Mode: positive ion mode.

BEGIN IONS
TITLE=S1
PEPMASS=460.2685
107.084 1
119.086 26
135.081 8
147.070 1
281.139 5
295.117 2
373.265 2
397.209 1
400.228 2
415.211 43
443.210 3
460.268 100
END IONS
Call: Tentative composition C26H38NO6+. Retention 0.6 min.
Peak formulas, by exact mass: 460.268: C26H38NO6+ precursor; 415.211: C24H31O6+ loss of C2H7N; 281.139: C15H21O5+ loss of C11H17NO; 135.081: C9H11O+; 119.086: C9H11+

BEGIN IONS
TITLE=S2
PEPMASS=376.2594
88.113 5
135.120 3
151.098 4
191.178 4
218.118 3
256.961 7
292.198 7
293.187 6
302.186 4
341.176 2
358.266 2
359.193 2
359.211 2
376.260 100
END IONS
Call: Tentative composition C21H34N3O3+. This scan alone may not settle the call. Retention 0.7 min.

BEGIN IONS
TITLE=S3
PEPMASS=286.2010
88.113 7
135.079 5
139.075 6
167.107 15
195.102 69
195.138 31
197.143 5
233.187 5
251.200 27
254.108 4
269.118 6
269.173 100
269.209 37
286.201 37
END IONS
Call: Ion C15H28NO4+, likely [M+NH4]+ of C15H24O4; structure open. Retention 0.7 min.
Peak formulas, by exact mass: 286.201: C15H28NO4+ precursor; 269.173: C15H25O4+ loss of NH3; 195.138: C12H19O2+ loss of C3H9NO2; 167.107: C10H15O2+ loss of C5H13NO2; 139.075: C8H11O2+ loss of C7H17NO2

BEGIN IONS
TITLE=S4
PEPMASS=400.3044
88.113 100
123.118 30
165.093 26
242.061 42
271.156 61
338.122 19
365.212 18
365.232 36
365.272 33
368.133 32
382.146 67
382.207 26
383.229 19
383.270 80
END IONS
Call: Small ions: 123.118 C9H15+, 88.113 C5H14N+. Retention 0.6 min.

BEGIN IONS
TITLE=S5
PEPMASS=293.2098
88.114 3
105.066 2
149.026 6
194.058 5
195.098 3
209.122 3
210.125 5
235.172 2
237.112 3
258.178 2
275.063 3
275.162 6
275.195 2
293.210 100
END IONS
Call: Tentative composition C16H30NaO3+. This ion alone may not settle the call. Retention 0.6 min.

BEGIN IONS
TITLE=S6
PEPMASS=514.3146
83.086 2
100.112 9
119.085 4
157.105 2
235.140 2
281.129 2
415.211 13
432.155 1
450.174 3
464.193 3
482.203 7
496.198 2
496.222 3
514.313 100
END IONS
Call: Small ions: 119.085 C9H11+, 100.112 C6H14N+, 83.086 C6H11+. Retention 0.7 min.

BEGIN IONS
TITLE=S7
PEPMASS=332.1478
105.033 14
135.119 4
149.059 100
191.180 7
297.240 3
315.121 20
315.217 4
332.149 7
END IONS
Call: [M+NH4]+ of C18H18O5, probably Diethylene glycol dibenzoate, O=C(OCCOCCOC(=O)c1ccccc1)c1ccccc1. Likely class: Benzene and substituted derivatives. Retention 0.7 min.
Peak formulas, by exact mass: 332.149: C18H22NO5+ precursor; 315.121: C18H19O5+ loss of NH3; 149.059: C9H9O2+ (piece *CCOC(=O)c1ccccc1); 105.033: C7H5O+ benzoyl
Candidates for C18H18O5 [M+NH4]+, with the chance of each: Diethylene glycol dibenzoate, O=C(OCCOCCOC(=O)c1ccccc1)c1ccccc1 85%; not listed 15%

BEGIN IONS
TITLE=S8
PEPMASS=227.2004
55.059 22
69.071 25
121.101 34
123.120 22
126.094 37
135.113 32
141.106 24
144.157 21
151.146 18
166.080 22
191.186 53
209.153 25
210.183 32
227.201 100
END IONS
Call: Tentative composition C14H27O2+. Some main peaks are unassigned, so the spectrum may be mixed. Retention 0.6 min.

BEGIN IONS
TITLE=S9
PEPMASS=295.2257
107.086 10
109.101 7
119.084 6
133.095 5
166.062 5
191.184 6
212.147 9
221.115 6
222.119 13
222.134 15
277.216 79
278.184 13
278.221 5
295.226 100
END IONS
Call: Ion C18H31O3+, likely [M+H]+ of C18H30O3; structure open. Retention 0.7 min.
Peak formulas, by exact mass: 295.226: C18H31O3+ precursor; 277.216: C18H29O2+ loss of H2O; 109.101: C8H13+ loss of C10H18O3; 107.086: C8H11+ loss of C10H20O3

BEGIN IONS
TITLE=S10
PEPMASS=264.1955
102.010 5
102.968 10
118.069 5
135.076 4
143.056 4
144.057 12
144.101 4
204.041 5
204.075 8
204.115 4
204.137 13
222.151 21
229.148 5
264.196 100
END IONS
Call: Ion C16H26NO2+, likely [M+H]+ of C16H25NO2; structure open. Retention 0.7 min.

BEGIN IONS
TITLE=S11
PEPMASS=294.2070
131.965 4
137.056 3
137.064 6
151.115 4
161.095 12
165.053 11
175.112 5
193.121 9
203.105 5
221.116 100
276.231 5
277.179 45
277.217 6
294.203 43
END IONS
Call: Tentative composition C17H28NO3+. This scan alone may not settle the call. Retention 0.8 min.
Peak formulas, by exact mass: 294.203: C17H28NO3+ precursor; 277.179: C17H25O3+ loss of NH3; 221.116: C13H17O3+ loss of C4H11N; 175.112: C12H15O+ loss of C5H13NO2; 161.095: C11H13O+ loss of C6H15NO2

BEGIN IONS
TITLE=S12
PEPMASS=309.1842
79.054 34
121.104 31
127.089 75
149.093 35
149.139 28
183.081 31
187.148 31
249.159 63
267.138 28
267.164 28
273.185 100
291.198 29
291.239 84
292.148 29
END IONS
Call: Tentative composition C21H25O2+. Retention 0.7 min.

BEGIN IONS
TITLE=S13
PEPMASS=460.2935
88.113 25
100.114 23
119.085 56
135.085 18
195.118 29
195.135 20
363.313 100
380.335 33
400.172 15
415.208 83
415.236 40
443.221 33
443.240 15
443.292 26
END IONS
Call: Losses from the precursor: C2H7N to 415.236. Small ions: 88.113 C5H14N+. Retention 0.8 min.

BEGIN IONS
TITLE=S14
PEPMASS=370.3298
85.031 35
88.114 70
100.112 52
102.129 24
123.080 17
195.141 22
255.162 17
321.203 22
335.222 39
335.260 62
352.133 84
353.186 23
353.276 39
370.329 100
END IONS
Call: Tentative composition C22H44NO3+. Retention 0.7 min.

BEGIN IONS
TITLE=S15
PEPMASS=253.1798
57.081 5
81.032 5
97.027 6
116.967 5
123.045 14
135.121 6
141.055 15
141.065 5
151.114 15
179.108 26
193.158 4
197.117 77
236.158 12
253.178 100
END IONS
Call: Tentative composition C15H25O3+. This ion alone may not settle the call. Retention 0.8 min.
Peak formulas, by exact mass: 253.178: C15H25O3+ precursor; 197.117: C11H17O3+ loss of C4H8; 193.158: C13H21O+ loss of C2H4O2; 179.108: C11H15O2+ loss of C4H10O; 141.055: C7H9O3+ loss of C8H16; 123.045: C7H7O2+ loss of C8H18O

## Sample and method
Source: Mus musculus
Run details: genotype: db/m; enos background: +/+; health: control; material: kidney
Dataset: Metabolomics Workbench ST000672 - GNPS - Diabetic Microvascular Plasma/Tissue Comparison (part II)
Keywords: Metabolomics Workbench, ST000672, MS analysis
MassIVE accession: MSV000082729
